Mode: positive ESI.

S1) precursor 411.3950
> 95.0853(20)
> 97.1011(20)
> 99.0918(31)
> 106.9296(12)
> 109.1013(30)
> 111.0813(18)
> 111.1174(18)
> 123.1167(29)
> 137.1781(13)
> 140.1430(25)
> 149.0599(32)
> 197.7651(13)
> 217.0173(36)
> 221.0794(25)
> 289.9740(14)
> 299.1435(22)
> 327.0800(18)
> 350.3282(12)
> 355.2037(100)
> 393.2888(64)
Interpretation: By mass alone: 140.1430 C9H18N+, 123.1167 C9H15+, 111.1174 C8H15+, 111.0813 C7H11O+, 109.1013 C8H13+, 99.0918 C5H11N2+, 97.1011 C7H13+, 95.0853 C7H11+. Retention 1482 s.

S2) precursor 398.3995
> 95.0857(5) (C7H11+)
> 97.0644(2)
> 97.1014(6) (C7H13+)
> 99.0809(2) (C6H11O+)
> 109.1014(5) (C8H13+)
> 111.1172(3) (C8H15+)
> 121.1013(2)
> 123.1170(3) (C9H15+)
> 124.1200(2)
> 135.0807(3)
> 142.0866(2)
> 149.0598(2)
> 149.0962(3)
> 156.1018(2)
> 172.1336(2) (C9H18NO2+)
> 212.2376(12) (C14H30N+ loss of C11H22O2)
> 226.2165(10) (C14H28NO+ loss of C11H24O)
> 266.2846(6) (C18H36N+ loss of C7H16O2)
> 268.3002(9) (C18H38N+ loss of C7H14O2)
> 284.1875(3)
> 309.2792(41)
> 310.3143(1)
> 320.3040(1)
> 338.3414(4) (C22H44NO+ loss of C3H8O)
> 352.3558(2) (C23H46NO+ loss of C2H6O)
> 368.3531(6) (C23H46NO2+ loss of C2H6)
> 380.3537(17)
> 398.3987(100) (precursor)
Interpretation: Tentative composition C25H52NO2+. A better scan would help confirm this. Estimated probability 0.67. Retention 1483 s.

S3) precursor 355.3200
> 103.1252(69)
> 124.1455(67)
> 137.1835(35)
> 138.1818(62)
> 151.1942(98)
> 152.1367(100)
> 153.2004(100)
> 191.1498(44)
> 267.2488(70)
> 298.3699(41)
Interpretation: Tentative composition C22H43O3+. A better scan would help confirm this. Much of the strong signal is not assigned to this ion. Retention 1492 s.

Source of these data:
Organism or sample type: Homo sapiens
Instrument: LTQ Orbitrap Velos
Sample: treatment: mock infection; time: 24 h; method: lipidomics LC-MS/MS positive mode, HSS T3 column, LTQ Orbitrap Velos; material: primary human airway epithelial cells
Title: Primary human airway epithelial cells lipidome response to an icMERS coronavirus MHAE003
